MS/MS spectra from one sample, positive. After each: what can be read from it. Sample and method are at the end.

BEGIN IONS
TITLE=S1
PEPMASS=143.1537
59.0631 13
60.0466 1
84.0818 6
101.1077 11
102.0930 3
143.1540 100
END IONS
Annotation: Likely formula C8H18N2 ([M+H]+, ion C8H19N2+). RT = 7.5 min

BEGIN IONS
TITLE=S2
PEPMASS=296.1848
121.0292 3
149.0231 100 C8H5O3+
205.0858 16
279.1587 18 C16H23O4+
END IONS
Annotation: [M+NH4]+ of C16H22O4; probably Dibutyl phthalate, CCCCOC(=O)c1ccccc1C(=O)OCCCC or a near isomer. Estimated probability 0.90. RT = 7.5 min.
Possible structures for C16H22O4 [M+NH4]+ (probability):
- Dibutyl phthalate, CCCCOC(=O)c1ccccc1C(=O)OCCCC: 45%
- Diisobutyl phthalate, CC(C)COC(=O)c1ccccc1C(=O)OCC(C)C: 3%
- other: 52%

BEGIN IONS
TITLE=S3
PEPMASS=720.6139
184.0721 18 C9H12O4+•
269.2310 4
287.2441 6
361.2744 7 C23H37O3+
387.2922 6
579.5353 42 C37H71O4+
605.5403 6
611.5439 6
685.5747 100 C44H77O5+
703.5833 10 C44H79O6+
END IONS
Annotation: Tentative composition C44H82NO6+. This ion alone may not settle the call. Estimated probability 0.51. RT = 7.5 min

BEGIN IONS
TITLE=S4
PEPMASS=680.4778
383.1422 1
439.2043 5 C26H32O4P+
495.2664 18 C30H40O4P+
551.3288 24 C34H48O4P+
607.3919 35 C38H56O4P+
663.4532 100 C42H64O4P+
680.4818 13 precursor
END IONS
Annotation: [M+NH4]+ of C42H63O4P; best candidate, uncertain: Tris(2,4-di-tert-butylphenyl)phosphate, CC(C)(C)c1ccc(OP(=O)(Oc2ccc(C(C)(C)C)cc2C(C)(C)C)Oc2ccc(C(C)(C)C)cc2C(C)(C)C)c(C(C)(C)C)c1. Estimated probability 0.50. RT = 7.6 min.
Possible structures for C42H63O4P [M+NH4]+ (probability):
- Tris(2,4-di-tert-butylphenyl)phosphate, CC(C)(C)c1ccc(OP(=O)(Oc2ccc(C(C)(C)C)cc2C(C)(C)C)Oc2ccc(C(C)(C)C)cc2C(C)(C)C)c(C(C)(C)C)c1: 50%
- tris(3,5-ditert-butylphenyl) phosphate, CC(C)(C)c1cc(OP(=O)(Oc2cc(C(C)(C)C)cc(C(C)(C)C)c2)Oc2cc(C(C)(C)C)cc(C(C)(C)C)c2)cc(C(C)(C)C)c1: 4%
- other: 46%

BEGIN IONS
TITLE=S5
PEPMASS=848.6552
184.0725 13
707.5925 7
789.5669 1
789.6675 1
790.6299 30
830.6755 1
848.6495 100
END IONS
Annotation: Tentative composition C50H91NO7P+. This scan alone may not settle the call. RT = 7.6 min

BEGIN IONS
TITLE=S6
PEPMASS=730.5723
294.3152 2
307.2994 3 C21H39O+
339.2897 60 C21H39O3+
364.2614 2
367.3199 5 C23H43O3+
392.2928 33
462.2977 4 C23H45NO6P+
589.5552 21 C39H73O3+
712.5639 3 C41H79NO6P+
730.5751 100 precursor
END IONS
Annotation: Tentatively the lipid PE O-36:2 (C41H80NO7P, [M+H]+). Estimated probability 0.55. RT = 7.6 min

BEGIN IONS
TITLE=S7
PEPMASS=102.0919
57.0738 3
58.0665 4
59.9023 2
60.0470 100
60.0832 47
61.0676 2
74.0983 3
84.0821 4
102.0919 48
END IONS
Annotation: Tentative composition C5H12NO+. RT = 7.8 min

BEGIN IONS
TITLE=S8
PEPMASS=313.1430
57.0728 6
91.0547 76 C7H7+
149.0226 100 C8H5O3+
205.0877 25
239.0699 7 C15H11O3+
239.2386 8
257.2452 9
271.1626 5
296.1948 5
313.1425 36 precursor
END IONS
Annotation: [M+H]+ of C19H20O4; probably Benzyl butyl phthalate, CCCCOC(=O)c1ccccc1C(=O)OCc1ccccc1 or a near isomer. This scan alone may not settle the call. Estimated probability 0.87. RT = 7.8 min.
Possible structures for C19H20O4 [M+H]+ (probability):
- Benzyl butyl phthalate, CCCCOC(=O)c1ccccc1C(=O)OCc1ccccc1: 87%
- other: 13%

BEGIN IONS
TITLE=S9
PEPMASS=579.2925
300.1829 1
301.1409 100 C16H22NaO4+
579.3006 18
END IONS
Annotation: Tentative composition C32H44NaO8+. Estimated probability 0.82. RT = 7.8 min

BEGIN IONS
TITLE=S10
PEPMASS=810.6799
252.2684 3
264.2676 17 C18H34N+
282.2785 4
600.6075 3
612.6067 21 C42H78NO+
614.6207 4 C42H80NO+
630.6165 58 C42H80NO2+
648.6286 10 C42H82NO3+
792.6680 100 C48H90NO7+
810.6782 26 precursor
END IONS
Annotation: Tentatively the lipid HexCer 42:2;O2 (C48H91NO8, [M+H]+). Estimated probability 0.55. RT = 7.9 min

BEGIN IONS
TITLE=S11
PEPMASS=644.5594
227.1770 4
293.2241 13 C22H29+
311.2344 26 C22H31O+
329.2441 4
385.2705 25
387.2863 12 C25H39O3+
609.5214 33 C41H69O3+
626.5851 5
627.5325 73 C41H71O4+
644.5618 100 precursor
END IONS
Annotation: Tentative composition C41H74NO4+. RT = 7.9 min

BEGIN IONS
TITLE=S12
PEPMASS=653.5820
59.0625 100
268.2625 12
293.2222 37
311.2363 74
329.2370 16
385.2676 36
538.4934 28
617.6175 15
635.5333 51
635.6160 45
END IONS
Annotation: Composition C39H77N2O5+; not identified further. This ion alone may not settle the call. RT = 8.0 min

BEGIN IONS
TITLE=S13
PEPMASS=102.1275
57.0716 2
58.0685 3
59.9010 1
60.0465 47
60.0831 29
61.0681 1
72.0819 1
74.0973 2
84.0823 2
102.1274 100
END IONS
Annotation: Tentative composition C6H16N+. RT = 8.0 min

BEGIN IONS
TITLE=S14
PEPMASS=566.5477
252.2657 6
252.2769 3
264.2584 3
264.2658 4
265.2589 4
282.2783 100 C18H36NO+
549.5082 3
549.5482 9
549.5795 8
566.5459 73 precursor
END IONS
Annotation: Tentative composition C36H72NO3+. This scan alone may not settle the call. Estimated probability 0.71. RT = 8.0 min

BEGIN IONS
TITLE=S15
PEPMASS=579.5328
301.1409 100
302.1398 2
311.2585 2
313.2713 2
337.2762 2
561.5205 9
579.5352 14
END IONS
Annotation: Tentative composition C37H71O4+. This ion alone may not settle the call. RT = 8.0 min

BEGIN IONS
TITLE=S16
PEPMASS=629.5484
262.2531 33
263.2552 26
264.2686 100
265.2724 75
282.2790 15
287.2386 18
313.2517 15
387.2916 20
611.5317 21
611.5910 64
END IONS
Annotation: Tentative composition C41H73O4+. This ion alone may not settle the call. RT = 8.0 min

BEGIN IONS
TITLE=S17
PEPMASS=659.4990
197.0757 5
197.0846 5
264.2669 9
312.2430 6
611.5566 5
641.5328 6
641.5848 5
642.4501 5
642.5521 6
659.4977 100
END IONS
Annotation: Composition C39H72KO5+; not identified further. This ion alone may not settle the call. RT = 8.1 min

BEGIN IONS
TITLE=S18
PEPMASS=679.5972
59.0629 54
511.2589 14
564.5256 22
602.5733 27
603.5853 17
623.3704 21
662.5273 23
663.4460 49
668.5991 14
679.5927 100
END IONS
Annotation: Composition C41H79N2O5+; not identified further. This ion alone may not settle the call. RT = 8.1 min

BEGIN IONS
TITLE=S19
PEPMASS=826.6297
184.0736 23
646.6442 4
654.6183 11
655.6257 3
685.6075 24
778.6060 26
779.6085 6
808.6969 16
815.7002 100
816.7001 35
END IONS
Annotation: Tentative composition C47H89NO8P+. RT = 8.1 min

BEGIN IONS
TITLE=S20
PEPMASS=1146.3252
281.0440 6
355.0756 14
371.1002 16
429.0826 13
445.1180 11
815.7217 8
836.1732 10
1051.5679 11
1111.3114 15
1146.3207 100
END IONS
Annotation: Likely siloxane background ion. This scan alone may not settle the call. Estimated probability 0.93. RT = 8.1 min

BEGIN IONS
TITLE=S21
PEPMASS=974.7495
264.2677 13 C18H34N+
602.6320 2
614.6204 11 C42H80NO+
632.6324 83 C42H82NO2+
650.6434 12 C42H84NO3+
794.6860 4 C48H92NO7+
914.6648 4
956.7382 92 C54H102NO12+
957.7283 2
974.7495 100 precursor
END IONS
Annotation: Tentatively the lipid Hex2Cer 42:1;O2 (C54H103NO13, [M+H]+). Estimated probability 0.53. RT = 8.1 min

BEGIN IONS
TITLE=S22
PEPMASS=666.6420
264.2678 4 C18H34N+
341.3034 4 C21H41O3+
342.3093 5
364.2960 3
551.5025 84 C35H67O4+
631.5579 11
648.6324 22
649.5714 3
649.6022 3
666.6345 100 precursor
END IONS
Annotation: Tentative composition C42H84NO4+. Estimated probability 0.54. RT = 8.3 min

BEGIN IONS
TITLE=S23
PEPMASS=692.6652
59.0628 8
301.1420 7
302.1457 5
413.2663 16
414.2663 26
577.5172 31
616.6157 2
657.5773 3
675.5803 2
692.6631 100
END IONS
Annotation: Tentative composition C43H86N3O3+. This ion alone may not settle the call. RT = 8.3 min

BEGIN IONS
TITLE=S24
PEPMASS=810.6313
184.0725 3 C5H15NO4P+
337.2742 1 C21H37O3+
392.2900 10 C20H43NO4P+
419.3515 21 C27H47O3+
542.3582 2 C29H53NO6P+
625.5184 1
630.6153 1 C42H80NO2+
669.6158 18 C45H81O3+
792.6602 4
810.6316 100 precursor
END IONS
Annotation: Tentative composition C47H89NO7P+. Estimated probability 0.75. RT = 8.3 min

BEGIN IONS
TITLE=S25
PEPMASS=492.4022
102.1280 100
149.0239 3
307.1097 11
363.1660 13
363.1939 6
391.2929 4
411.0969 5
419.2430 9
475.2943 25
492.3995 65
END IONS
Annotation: Candidate ion formulas, none certain: C30H54NO4+, score 0.18. Fragments with one fitting formula: 102.1280 C6H16N+. RT = 8.3 min

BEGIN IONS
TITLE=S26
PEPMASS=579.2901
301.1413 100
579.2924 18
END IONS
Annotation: Tentative composition C32H44NaO8+. This scan alone may not settle the call. Estimated probability 0.79. RT = 8.3 min

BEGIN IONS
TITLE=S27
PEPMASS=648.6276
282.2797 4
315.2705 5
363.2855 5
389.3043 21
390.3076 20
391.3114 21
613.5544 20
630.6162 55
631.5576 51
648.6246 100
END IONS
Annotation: Likely formula C42H81NO3 ([M+H]+, ion C42H82NO3+). RT = 8.3 min

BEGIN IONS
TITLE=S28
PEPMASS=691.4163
301.1407 28 C16H22NaO4+
313.2726 3
314.2763 3
341.3010 3
342.3076 3
389.3047 2
413.2638 100 C24H38NaO4+
656.5649 5
674.5774 15
691.4160 26 precursor
END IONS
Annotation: Likely formula C40H60O8 ([M+Na]+, ion C40H60NaO8+). Estimated probability 0.73. RT = 8.3 min.
Possible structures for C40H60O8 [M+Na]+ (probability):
- CCC(C)C(=O)c1c(O)c(CC=C(C)C)c(O)c(C(CCCCC(C)C)c2c(O)c(CC=C(C)C)c(O)c(C(O)C(C)CC)c2O)c1O (in silico): 18%
- other: 82%

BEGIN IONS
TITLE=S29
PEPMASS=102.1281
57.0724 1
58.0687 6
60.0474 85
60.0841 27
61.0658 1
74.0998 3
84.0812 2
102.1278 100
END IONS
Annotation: Tentative composition C6H16N+. RT = 8.3 min

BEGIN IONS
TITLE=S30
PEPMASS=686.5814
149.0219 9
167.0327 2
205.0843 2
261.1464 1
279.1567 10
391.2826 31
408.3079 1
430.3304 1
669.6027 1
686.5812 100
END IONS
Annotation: Candidate ion formulas, none certain: C42H76N3O4+, score 0.09. RT = 8.5 min

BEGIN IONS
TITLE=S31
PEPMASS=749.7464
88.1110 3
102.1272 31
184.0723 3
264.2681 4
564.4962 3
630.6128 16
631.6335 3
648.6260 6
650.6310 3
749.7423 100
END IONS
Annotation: Fragments with one fitting formula: 102.1272 C6H16N+, 88.1110 C5H14N+. RT = 8.5 min

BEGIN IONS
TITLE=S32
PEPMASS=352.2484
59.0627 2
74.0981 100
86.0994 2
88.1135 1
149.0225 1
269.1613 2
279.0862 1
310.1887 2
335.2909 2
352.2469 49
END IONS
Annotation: Composition C20H34NO4+; not identified further. This scan alone may not settle the call. RT = 8.5 min

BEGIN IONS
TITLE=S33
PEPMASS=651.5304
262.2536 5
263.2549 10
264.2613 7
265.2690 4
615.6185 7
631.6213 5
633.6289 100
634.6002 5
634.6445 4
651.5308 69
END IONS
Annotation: Tentative composition C41H72NaO4+. This ion alone may not settle the call. RT = 8.5 min

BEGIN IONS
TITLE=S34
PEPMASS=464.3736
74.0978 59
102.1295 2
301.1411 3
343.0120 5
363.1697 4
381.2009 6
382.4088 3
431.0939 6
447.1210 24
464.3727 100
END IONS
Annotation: Tentative composition C28H50NO4+. This scan alone may not settle the call. RT = 8.5 min

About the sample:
Organism or sample type: Mus musculus
Material: macrophages
Method: QTOF positive mode
Genotype: RAGE knockout
Title: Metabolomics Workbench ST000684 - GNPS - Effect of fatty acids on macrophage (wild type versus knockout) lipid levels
